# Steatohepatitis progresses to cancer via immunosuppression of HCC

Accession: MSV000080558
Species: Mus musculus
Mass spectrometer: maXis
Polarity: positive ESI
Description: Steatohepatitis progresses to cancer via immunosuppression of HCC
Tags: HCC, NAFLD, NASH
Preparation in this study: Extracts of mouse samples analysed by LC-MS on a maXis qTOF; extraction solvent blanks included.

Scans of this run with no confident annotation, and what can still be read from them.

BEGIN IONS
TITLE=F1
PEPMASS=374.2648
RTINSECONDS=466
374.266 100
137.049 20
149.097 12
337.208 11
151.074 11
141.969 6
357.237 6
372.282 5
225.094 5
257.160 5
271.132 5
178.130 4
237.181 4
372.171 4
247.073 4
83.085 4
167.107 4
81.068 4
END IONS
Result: Ion formula probably C21H37NNaO3+. This ion alone may not settle the call.

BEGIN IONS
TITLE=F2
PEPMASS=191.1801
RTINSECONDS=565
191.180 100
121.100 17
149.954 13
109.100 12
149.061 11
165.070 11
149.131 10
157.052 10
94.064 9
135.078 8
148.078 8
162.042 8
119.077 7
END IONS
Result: Ion formula probably C14H23+. Possibly formed in the source.

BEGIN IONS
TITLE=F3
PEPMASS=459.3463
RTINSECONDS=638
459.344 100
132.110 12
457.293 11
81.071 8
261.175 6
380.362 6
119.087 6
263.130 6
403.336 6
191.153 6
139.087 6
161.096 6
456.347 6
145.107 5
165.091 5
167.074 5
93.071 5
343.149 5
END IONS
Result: Ion formula probably C29H47O4+.
